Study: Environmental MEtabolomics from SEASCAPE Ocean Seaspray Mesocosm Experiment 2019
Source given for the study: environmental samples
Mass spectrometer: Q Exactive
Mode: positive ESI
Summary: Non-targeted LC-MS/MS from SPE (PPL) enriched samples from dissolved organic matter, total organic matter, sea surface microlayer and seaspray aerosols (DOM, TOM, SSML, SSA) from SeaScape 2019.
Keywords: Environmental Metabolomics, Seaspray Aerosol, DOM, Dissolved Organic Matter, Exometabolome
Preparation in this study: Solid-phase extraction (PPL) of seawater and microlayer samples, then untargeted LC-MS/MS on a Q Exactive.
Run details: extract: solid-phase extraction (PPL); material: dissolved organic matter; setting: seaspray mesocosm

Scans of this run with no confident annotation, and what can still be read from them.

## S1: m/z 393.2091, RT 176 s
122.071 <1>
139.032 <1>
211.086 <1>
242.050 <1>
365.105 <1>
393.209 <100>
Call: Tentative composition C16H34NaO9+. This ion alone may not settle the call.

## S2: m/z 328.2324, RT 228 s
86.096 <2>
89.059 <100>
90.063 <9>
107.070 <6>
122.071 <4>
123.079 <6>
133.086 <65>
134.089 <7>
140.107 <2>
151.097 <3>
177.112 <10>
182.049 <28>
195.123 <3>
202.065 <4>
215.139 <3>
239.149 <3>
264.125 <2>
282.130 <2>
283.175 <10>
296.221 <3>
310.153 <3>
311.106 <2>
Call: Mass differences fit C2H7N to 283.175. C14H34NO7+; most likely C14H30O7 as [M+NH4]+. No structure assigned.
Structure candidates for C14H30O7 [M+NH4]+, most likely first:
- CCOCCOCCOCCOCCOCCOCCO, p=0.14
- CCC(O)COCCOCCOCCOCCOCCO, p=0.04
- not listed, p=0.82

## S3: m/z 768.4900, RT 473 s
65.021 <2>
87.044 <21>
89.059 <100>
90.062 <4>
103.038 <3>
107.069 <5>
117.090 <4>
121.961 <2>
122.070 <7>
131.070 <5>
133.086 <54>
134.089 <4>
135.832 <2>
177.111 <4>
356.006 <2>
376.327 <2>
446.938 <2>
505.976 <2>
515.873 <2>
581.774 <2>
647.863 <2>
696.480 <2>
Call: Small ions: 133.086 C6H13O3+, 131.070 C6H11O3+, 89.059 C4H9O2+, 87.044 C4H7O2+. No confident formula. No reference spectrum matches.

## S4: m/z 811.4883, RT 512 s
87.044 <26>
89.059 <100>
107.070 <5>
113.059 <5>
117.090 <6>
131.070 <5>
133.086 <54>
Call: Peaks explained: 133.086 C6H13O3+, 117.090 C6H13O2+, 89.059 C4H9O2+, 87.044 C4H7O2+. Tentative composition C36H75O19+.

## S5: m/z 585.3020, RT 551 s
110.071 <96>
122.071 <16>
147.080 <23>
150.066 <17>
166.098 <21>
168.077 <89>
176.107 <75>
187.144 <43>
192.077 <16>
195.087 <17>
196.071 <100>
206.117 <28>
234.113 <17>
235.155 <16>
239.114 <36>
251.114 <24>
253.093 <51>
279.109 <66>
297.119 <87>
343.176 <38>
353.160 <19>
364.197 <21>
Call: Fragments: 297.119 C12H17N4O5+, 196.071 C8H10N3O3+, 168.077 C7H10N3O2+, 110.071 C5H8N3+. C29H41N6O7+; most likely C29H40N6O7 as [M+H]+. No structure assigned.

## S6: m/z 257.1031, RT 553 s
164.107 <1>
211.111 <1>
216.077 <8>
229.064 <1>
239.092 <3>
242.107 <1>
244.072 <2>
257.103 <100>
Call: Mass differences fit H2O to 239.092. Candidate ion formulas, none certain: C13H13N4O2+, score 0.91. The first would be C13H12N4O2 as [M+H]+. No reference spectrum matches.

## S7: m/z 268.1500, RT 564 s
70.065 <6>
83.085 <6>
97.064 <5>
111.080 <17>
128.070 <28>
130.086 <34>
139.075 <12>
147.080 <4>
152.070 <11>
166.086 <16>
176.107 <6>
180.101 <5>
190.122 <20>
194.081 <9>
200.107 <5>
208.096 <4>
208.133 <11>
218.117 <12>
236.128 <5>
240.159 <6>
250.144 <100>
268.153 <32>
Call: Small ions: 130.086 C6H12NO2+, 128.070 C6H10NO2+, 111.080 C7H11O+, 97.064 C6H9O+, 83.085 C6H11+, 70.065 C4H8N+. No confident formula. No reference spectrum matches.

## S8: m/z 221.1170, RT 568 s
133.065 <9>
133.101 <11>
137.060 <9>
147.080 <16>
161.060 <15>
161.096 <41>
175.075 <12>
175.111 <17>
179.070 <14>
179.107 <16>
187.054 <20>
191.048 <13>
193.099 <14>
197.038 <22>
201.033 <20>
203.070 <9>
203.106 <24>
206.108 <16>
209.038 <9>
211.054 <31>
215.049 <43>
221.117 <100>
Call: Mass differences fit H2O to 203.106, C2H2O to 179.107, CH2O2 to 175.111, C2H4O2 to 161.096. Tentative composition C13H17O3+.

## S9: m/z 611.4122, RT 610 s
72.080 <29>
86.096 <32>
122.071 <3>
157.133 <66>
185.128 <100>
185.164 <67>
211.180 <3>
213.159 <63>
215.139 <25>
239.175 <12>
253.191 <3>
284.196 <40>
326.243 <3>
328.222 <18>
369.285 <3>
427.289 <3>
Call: C30H55N6O7+; most likely C30H54N6O7 as [M+H]+. No structure assigned. Likely class: Carboxylic acids and derivatives.

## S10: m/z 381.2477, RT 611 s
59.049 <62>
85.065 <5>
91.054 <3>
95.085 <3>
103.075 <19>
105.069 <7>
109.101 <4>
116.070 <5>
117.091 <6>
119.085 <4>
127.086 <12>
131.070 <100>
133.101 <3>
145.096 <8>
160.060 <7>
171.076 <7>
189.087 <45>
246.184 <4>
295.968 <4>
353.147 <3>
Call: Tentative composition C18H37O8+.
Structure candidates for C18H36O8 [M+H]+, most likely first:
- CC(O)COC(C)COC(C)COC(C)COC(C)COC(C)C(=O)O (in silico), p=0.15
- CC(O)COC(C)COC(C)COC(C)C(=O)OC(C)COC(C)CO, p=0.05
- not listed, p=0.80

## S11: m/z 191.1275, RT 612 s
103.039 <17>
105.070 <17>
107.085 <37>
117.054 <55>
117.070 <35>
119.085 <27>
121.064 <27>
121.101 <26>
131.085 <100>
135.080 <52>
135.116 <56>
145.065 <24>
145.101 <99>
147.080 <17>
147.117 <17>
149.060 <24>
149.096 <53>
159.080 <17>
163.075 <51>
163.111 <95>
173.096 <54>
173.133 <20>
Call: Ion formula C9H19O4+; adduct and structure open. A better scan would help confirm this.

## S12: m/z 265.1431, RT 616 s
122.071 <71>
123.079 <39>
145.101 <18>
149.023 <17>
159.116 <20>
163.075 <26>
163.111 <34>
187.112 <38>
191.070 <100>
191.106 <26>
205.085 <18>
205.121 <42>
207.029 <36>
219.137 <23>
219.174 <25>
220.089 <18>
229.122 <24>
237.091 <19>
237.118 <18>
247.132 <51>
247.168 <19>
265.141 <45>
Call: Mass differences fit H2O to 247.132, 2 H2O to 229.122, CH2O2 to 219.137. C15H21O4+; most likely C15H20O4 as [M+H]+. No structure assigned.

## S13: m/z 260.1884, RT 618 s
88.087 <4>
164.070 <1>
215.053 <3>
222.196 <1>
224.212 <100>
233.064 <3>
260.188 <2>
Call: Mass differences fit HCl to 224.212. Candidate ion formulas, none certain: C13H27ClN3+, score 0.22. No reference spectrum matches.

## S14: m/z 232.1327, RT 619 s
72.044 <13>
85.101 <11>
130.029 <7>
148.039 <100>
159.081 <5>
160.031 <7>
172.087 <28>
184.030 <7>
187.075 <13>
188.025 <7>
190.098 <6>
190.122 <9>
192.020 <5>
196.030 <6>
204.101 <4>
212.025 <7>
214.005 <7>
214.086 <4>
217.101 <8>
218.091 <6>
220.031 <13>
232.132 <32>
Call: Mass differences fit C2H7N to 187.075. C14H18NO2+; most likely C14H17NO2 as [M+H]+. No structure assigned.

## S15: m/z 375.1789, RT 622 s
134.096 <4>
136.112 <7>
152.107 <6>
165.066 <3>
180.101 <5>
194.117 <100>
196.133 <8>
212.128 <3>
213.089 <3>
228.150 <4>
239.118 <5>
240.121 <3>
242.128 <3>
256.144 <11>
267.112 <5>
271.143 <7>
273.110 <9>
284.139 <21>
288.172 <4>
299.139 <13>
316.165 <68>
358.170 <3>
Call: Small ions: 152.107 C9H14NO+, 136.112 C9H14N+. No confident formula. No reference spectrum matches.
